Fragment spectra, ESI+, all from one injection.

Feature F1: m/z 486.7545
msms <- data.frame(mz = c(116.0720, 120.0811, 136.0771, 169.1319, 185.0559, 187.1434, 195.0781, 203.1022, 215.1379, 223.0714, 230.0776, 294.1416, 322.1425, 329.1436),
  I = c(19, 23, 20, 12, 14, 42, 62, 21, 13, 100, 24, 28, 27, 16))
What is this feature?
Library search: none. Formula: undetermined. Low-mass fragments fit 120.0811 C8H10N+. Commonly read as 120.0811 (phenylalanine immonium), though other structures fit. Eluted at 3.4 min.

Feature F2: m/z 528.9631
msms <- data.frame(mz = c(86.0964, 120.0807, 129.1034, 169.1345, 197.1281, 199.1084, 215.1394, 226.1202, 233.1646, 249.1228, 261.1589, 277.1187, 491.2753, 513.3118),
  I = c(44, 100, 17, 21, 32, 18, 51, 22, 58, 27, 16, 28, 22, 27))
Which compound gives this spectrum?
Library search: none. Formula: undetermined. Low-mass fragments fit 120.0807 C8H10N+, 86.0964 C5H12N+. Commonly read as 120.0807 (phenylalanine immonium), 86.0964 (leucine or isoleucine immonium), though other structures fit. Eluted at 3.5 min.

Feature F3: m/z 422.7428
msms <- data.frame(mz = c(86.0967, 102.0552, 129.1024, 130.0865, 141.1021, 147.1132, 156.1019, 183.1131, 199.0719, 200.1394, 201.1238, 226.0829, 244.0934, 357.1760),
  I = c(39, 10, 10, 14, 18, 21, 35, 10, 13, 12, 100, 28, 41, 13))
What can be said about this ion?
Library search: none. Formula: undetermined. Low-mass fragments fit 156.1019 C8H14NO2+, 147.1132 C6H15N2O2+, 141.1021 C7H13N2O+, 130.0865 C6H12NO2+, 129.1024 C6H13N2O+, 102.0552 C4H8NO2+, 86.0967 C5H12N+. Commonly read as 86.0967 (leucine or isoleucine immonium), though other structures fit. Eluted at 3.5 min.

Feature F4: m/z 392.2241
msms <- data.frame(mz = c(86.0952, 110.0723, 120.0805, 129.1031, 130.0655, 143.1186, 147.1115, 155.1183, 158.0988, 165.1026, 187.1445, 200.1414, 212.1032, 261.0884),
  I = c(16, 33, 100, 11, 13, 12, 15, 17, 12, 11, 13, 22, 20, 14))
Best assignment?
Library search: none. Formula: undetermined. Low-mass fragments fit 165.1026 C9H13N2O+, 155.1183 C8H15N2O+, 130.0655 C9H8N+, 120.0805 C8H10N+. Commonly read as 120.0805 (phenylalanine immonium), though other structures fit. Eluted at 3.5 min.

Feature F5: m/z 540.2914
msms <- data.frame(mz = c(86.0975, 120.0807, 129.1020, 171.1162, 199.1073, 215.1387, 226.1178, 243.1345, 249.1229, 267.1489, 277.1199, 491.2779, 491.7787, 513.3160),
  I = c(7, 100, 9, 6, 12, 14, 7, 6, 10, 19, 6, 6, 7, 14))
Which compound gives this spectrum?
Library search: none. Formula: undetermined. Low-mass fragments fit 129.1020 C6H13N2O+, 120.0807 C8H10N+. Commonly read as 120.0807 (phenylalanine immonium), though other structures fit. Eluted at 3.5 min.

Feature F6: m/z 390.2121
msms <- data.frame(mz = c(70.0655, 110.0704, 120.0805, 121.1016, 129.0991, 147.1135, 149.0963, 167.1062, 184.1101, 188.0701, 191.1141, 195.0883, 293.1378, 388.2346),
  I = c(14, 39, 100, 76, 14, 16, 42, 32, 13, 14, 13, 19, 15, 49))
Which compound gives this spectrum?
Best ion formula, uncertain: C18H32NO8+. Eluted at 3.5 min.
Assigned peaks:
  m/z 293.1378 C16H21O5+ loss of C2H11NO3
  m/z 195.0883 C10H13NO3+•
  m/z 188.0701 C11H10NO2+
  m/z 167.1062 C10H15O2+
  m/z 149.0963 C10H13O+
  m/z 121.1016 C9H13+
  m/z 120.0805 C8H10N+
  m/z 70.0655 C4H8N+

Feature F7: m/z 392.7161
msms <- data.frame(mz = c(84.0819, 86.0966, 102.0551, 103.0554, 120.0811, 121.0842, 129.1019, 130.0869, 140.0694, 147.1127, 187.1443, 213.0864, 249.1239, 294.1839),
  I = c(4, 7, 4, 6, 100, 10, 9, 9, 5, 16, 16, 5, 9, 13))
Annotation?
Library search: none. Formula: undetermined. Low-mass fragments fit 147.1127 C6H15N2O2+, 129.1019 C6H13N2O+, 120.0811 C8H10N+, 86.0966 C5H12N+. Commonly read as 120.0811 (phenylalanine immonium), though other structures fit. Eluted at 3.5 min.

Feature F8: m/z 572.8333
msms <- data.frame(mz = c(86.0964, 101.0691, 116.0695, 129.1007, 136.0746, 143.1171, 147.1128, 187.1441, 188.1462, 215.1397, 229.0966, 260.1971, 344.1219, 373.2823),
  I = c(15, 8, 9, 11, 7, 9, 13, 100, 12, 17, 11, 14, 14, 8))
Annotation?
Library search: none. Formula: undetermined. Low-mass fragments fit 147.1128 C6H15N2O2+, 86.0964 C5H12N+. Commonly read as 86.0964 (leucine or isoleucine immonium), though other structures fit. Eluted at 3.6 min.

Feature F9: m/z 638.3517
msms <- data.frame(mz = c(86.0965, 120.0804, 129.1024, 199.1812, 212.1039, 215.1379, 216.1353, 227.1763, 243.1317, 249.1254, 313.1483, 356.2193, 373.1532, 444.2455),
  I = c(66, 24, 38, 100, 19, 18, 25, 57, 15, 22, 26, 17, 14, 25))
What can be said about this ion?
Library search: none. Formula: undetermined. Low-mass fragments fit 129.1024 C6H13N2O+, 120.0804 C8H10N+, 86.0965 C5H12N+. Commonly read as 120.0804 (phenylalanine immonium), 86.0965 (leucine or isoleucine immonium), though other structures fit. Eluted at 3.6 min.

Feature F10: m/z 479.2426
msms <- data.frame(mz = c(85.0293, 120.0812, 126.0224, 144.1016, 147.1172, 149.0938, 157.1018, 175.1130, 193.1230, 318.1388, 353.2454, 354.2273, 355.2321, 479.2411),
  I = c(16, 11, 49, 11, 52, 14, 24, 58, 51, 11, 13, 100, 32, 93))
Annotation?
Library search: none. Formula: undetermined. Low-mass fragments fit 157.1018 C12H13+, 147.1172 C11H15+, 144.1016 C7H14NO2+, 120.0812 C8H10N+. Eluted at 3.6 min.

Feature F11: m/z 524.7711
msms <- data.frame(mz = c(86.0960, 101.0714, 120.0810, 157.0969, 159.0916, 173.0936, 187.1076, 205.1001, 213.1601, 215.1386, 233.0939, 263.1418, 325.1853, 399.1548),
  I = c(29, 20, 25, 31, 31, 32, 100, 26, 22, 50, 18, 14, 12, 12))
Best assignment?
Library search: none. Formula: undetermined. Low-mass fragments fit 159.0916 C10H11N2+, 157.0969 C7H13N2O2+, 120.0810 C8H10N+, 101.0714 C4H9N2O+, 86.0960 C5H12N+. Commonly read as 159.0916 (tryptophan immonium), 120.0810 (phenylalanine immonium), 86.0960 (leucine or isoleucine immonium), though other structures fit. Eluted at 3.6 min.

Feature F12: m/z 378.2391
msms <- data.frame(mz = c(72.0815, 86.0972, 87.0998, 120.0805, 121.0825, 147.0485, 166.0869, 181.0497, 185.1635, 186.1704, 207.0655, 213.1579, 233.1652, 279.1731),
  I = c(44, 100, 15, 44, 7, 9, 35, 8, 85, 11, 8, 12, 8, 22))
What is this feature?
[M+H]+ of C20H31N3O4; a weak lead is Val-Ile-Phe, CCC(C)C(NC(=O)C(N)C(C)C)C(=O)NC(Cc1ccccc1)C(=O)O or something close to it. Likely class: Polypeptides. Eluted at 3.6 min.
Assigned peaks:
  m/z 279.1731 C18H21N3+•
  m/z 233.1652 C14H21N2O+
  m/z 207.0655 C11H11O4+
  m/z 181.0497 C9H9O4+
  m/z 166.0869 C9H12NO2+
  m/z 120.0805 C8H10N+
  m/z 86.0972 C5H12N+
  m/z 72.0815 C4H10N+
Chance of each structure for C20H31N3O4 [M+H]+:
  Val-Leu-Phe, CC(C)CC(NC(=O)C(N)C(C)C)C(=O)NC(Cc1ccccc1)C(=O)O 0.19
  Val-Ile-Phe, CCC(C)C(NC(=O)C(N)C(C)C)C(=O)NC(Cc1ccccc1)C(=O)O 0.08
  not listed 0.73

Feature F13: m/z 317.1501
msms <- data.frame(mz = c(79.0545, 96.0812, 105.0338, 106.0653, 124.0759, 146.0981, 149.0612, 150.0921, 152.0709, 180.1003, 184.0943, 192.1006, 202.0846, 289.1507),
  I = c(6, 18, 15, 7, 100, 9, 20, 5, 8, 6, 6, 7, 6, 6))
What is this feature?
Likely formula C17H20N2O4 ([M+H]+, ion C17H21N2O4+). Likely class: Carboxylic acids and derivatives. Eluted at 3.7 min.
Assigned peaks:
  m/z 152.0709 C8H10NO2+
  m/z 150.0921 C9H12NO+
  m/z 124.0759 C7H10NO+
  m/z 106.0653 C7H8N+
  m/z 105.0338 C7H5O+
  m/z 96.0812 C6H10N+
  m/z 79.0545 C6H7+

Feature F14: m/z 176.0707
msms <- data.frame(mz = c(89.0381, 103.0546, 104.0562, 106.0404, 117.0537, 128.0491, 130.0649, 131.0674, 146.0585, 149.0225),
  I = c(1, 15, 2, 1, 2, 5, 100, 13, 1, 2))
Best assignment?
[M+H]+ of C10H9NO2, probably Indole-3-acetic acid, O=C(O)Cc1c[nH]c2ccccc12. Likely class: Indoles and derivatives. Eluted at 3.7 min.
Assigned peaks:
  m/z 130.0649 C9H8N+ indolylmethyl (quinolinium)
  m/z 128.0491 C9H6N+ loss of CH4O2
  m/z 103.0546 C8H7+ loss of C2H3NO2
Chance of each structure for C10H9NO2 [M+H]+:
  Indole-3-acetic acid, O=C(O)Cc1c[nH]c2ccccc12 0.71
  not listed 0.29

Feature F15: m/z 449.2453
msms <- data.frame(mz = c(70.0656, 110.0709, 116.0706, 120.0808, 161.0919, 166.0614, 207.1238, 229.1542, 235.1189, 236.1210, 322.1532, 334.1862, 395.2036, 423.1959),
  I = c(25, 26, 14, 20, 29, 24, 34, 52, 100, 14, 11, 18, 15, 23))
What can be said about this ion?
Likely magnesium adduct ion: MgC17H37N4O8+. Eluted at 3.7 min.

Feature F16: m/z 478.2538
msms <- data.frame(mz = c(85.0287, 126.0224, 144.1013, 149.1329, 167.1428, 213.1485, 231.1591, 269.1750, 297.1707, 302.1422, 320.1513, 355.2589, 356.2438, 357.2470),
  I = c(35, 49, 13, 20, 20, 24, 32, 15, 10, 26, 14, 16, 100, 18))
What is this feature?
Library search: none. Formula: undetermined. Low-mass fragments fit 167.1428 C11H19O+, 149.1329 C11H17+, 85.0287 C4H5O2+. Eluted at 3.8 min.

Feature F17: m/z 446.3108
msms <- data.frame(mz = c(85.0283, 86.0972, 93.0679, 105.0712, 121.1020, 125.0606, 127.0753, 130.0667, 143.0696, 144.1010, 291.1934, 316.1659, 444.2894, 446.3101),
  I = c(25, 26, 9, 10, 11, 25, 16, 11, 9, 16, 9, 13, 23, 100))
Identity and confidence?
Best ion formula, uncertain: C23H44NO7+. This scan alone may not settle the call. Eluted at 3.8 min.

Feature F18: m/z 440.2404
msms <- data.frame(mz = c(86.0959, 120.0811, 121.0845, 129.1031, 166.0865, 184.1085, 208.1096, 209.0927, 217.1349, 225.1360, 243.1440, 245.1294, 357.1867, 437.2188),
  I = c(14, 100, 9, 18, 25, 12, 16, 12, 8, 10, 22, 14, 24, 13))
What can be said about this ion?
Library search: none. Formula: undetermined. Low-mass fragments fit 166.0865 C9H12NO2+, 120.0811 C8H10N+, 86.0959 C5H12N+. Commonly read as 120.0811 (phenylalanine immonium), though other structures fit. Eluted at 3.9 min.

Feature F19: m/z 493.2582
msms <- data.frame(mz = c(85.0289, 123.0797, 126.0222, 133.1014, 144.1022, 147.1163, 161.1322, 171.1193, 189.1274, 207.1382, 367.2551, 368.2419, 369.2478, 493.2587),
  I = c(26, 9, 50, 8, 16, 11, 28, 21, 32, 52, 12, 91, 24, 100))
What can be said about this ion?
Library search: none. Ranked ion formulas (unconfirmed): C22H41N2O8S+ (score 0.45, explains 82%). Low-mass fragments fit 161.1322 C12H17+, 147.1163 C11H15+, 144.1022 C7H14NO2+, 133.1014 C10H13+, 85.0289 C4H5O2+. Eluted at 3.9 min.

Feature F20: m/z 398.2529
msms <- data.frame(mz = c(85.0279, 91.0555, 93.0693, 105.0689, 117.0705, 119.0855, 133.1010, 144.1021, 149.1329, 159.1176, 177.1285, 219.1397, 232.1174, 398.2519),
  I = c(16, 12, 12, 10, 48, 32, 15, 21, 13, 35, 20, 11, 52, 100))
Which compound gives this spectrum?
Likely formula C21H35NO6 ([M+H]+, ion C21H36NO6+). Eluted at 4.0 min.
Assigned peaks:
  m/z 398.2519 C21H36NO6+ (precursor)
  m/z 232.1174 C10H18NO5+
  m/z 159.1176 C12H15+
  m/z 149.1329 C11H17+
  m/z 144.1021 C7H14NO2+
  m/z 133.1010 C10H13+
  m/z 119.0855 C9H11+
  m/z 117.0705 C9H9+
  m/z 93.0693 C7H9+
  m/z 85.0279 C4H5O2+

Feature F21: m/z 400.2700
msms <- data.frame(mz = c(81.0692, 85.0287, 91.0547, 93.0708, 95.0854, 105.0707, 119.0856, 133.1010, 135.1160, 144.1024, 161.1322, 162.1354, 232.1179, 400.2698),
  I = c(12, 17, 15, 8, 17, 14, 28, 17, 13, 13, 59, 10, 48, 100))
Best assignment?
A weak lead: CAR 14:2;O2, C21H37NO6, [M+H]+. Eluted at 4.1 min.
Assigned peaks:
  m/z 400.2698 C21H38NO6+ (precursor)
  m/z 232.1179 C10H18NO5+
  m/z 161.1322 C12H17+
  m/z 144.1024 C7H14NO2+
  m/z 135.1160 C10H15+
  m/z 133.1010 C10H13+
  m/z 119.0856 C9H11+
  m/z 105.0707 C8H9+
  m/z 95.0854 C7H11+
  m/z 93.0708 C7H9+
  m/z 91.0547 C7H7+
  m/z 85.0287 C4H5O2+
  m/z 81.0692 C6H9+

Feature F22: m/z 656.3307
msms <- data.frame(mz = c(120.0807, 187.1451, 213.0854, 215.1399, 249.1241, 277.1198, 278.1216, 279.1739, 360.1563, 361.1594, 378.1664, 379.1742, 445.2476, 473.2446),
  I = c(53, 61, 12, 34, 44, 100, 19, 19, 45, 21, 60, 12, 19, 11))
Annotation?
Likely formula C33H45N5O9 ([M+H]+, ion C33H46N5O9+). Likely class: Carboxylic acids and derivatives. Eluted at 4.1 min.
Assigned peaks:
  m/z 473.2446 C29H33N2O4+
  m/z 445.2476 C28H33N2O3+
  m/z 378.1664 C18H24N3O6+
  m/z 360.1563 C18H22N3O5+
  m/z 279.1739 C20H23O+
  m/z 249.1241 C13H17N2O3+
  m/z 215.1399 C10H19N2O3+
  m/z 187.1451 C9H19N2O2+
  m/z 120.0807 C8H10N+
Chance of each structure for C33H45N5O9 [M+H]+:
  CCC(C)C(NC(=O)C(NC(=O)C(CCC(=O)O)NC(=O)C(N)Cc1ccccc1)C(C)O)C(=O)NC(Cc1ccccc1)C(=O)O (in silico) 0.12
  CC(C)CC(NC(=O)C(NC(=O)C(CCC(=O)O)NC(=O)C(N)Cc1ccccc1)C(C)O)C(=O)NC(Cc1ccccc1)C(=O)O (in silico) 0.07
  not listed 0.81

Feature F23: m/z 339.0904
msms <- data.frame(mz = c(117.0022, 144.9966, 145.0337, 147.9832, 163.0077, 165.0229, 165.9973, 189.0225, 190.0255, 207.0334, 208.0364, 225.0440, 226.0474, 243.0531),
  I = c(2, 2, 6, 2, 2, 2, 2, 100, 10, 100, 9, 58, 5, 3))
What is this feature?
Reads as siloxane background ion. Eluted at 4.1 min.

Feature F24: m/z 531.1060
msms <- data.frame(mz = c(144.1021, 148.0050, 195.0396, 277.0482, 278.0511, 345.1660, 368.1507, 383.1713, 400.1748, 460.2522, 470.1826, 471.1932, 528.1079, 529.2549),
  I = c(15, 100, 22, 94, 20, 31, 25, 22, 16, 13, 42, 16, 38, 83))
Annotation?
The ion is C30H20NaO8+. This scan alone may not settle the call. Some main peaks are unassigned, so the spectrum may be mixed. Eluted at 4.1 min.

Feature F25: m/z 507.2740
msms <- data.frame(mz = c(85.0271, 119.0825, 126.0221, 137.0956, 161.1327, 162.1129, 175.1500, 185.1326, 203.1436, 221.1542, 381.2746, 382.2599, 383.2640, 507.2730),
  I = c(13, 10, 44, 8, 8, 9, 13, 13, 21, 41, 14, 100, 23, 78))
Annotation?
Best ion formula, uncertain: C23H43N2O8S+. Eluted at 4.1 min.
Assigned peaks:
  m/z 507.2730 C23H43N2O8S+ (precursor)
  m/z 382.2599 C21H36NO5+
  m/z 381.2746 C21H37N2O4+
  m/z 221.1542 C14H21O2+
  m/z 203.1436 C14H19O+
  m/z 185.1326 C14H17+
  m/z 162.1129 C7H16NO3+
  m/z 161.1327 C12H17+
  m/z 137.0956 C9H13O+
  m/z 126.0221 C2H8NO3S+
  m/z 119.0825 C4H11N2O2+

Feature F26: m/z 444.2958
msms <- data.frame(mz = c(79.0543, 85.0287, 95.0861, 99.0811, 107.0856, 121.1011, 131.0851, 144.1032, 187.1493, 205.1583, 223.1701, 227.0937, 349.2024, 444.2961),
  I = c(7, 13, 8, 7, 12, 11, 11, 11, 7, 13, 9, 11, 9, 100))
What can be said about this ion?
Best ion formula, uncertain: C23H42NO7+. Eluted at 4.2 min.
Assigned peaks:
  m/z 444.2961 C23H42NO7+ (precursor)
  m/z 349.2024 C20H29O5+ loss of C3H13NO2
  m/z 227.0937 C14H13NO2+•
  m/z 223.1701 C14H23O2+
  m/z 205.1583 C14H21O+
  m/z 131.0851 C10H11+
  m/z 121.1011 C9H13+
  m/z 107.0856 C8H11+
  m/z 99.0811 C6H11O+
  m/z 95.0861 C7H11+
  m/z 85.0287 C4H5O2+
  m/z 79.0543 C6H7+

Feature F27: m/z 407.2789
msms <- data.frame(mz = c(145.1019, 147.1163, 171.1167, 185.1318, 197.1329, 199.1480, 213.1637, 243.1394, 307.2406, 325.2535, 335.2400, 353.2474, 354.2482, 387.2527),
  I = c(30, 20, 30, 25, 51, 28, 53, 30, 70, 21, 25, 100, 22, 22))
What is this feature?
[M+H]+ of C24H38O5, probably 3-alpha-7-beta-12-keto, CC(CCC(=O)O)C1CCC2C3C(O)CC4CC(O)CCC4(C)C3CC(=O)C12C. Likely class: Steroids and steroid derivatives. Eluted at 4.6 min.
Assigned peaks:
  m/z 353.2474 C24H33O2+ loss of 3 H2O
  m/z 325.2535 C23H33O+ loss of CH6O4
  m/z 213.1637 C16H21+
  m/z 199.1480 C15H19+
  m/z 197.1329 C15H17+
  m/z 185.1318 C14H17+
  m/z 171.1167 C13H15+
  m/z 147.1163 C11H15+
  m/z 145.1019 C11H13+
Chance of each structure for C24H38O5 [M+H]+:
  3-alpha-7-beta-12-keto, CC(CCC(=O)O)C1CCC2C3C(O)CC4CC(O)CCC4(C)C3CC(=O)C12C 0.76
  CC(CCC(=O)O)C1CC(=O)C2C3CCC4CC(O)CCC4(C)C3CC(O)C12C 0.03
  not listed 0.21

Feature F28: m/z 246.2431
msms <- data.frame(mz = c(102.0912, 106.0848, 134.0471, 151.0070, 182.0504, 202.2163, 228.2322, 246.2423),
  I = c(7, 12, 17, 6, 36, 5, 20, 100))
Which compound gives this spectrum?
Best ion formula, uncertain: C14H32NO2+. Eluted at 4.7 min.

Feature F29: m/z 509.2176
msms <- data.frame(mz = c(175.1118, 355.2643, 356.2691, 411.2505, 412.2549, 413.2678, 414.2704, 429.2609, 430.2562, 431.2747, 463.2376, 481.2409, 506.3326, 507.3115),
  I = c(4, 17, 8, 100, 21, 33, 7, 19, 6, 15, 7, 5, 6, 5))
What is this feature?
Best ion formula, uncertain: C24H38NaO8S+. This spectrum alone may not be enough to confirm it. Eluted at 4.7 min.
Assigned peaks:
  m/z 429.2609 C24H38NaO5+ loss of SO3
  m/z 413.2678 C24H38NaO4+ loss of O4S
  m/z 411.2505 C24H36NaO4+ loss of H2O4S
Chance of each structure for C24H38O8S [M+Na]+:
  CC(CCC(=O)O)C1CCC2C3C(O)CC4CC(OS(=O)(=O)O)CCC4(C)C3CC(=O)C12C (in silico) 0.08
  CC(CCC(=O)O)C1CCC2C3C(OS(=O)(=O)O)CC4CC(=O)CCC4(C)C3CC(O)C12C 0.08
  not listed 0.84

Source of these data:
Source: Acinonyx jubatus
Acquired on: maXis
Extract: 50% methanol
Treatment: beef-only diet
Material: feces
Method: C18 UHPLC, maXis Q-TOF, positive mode
Dataset: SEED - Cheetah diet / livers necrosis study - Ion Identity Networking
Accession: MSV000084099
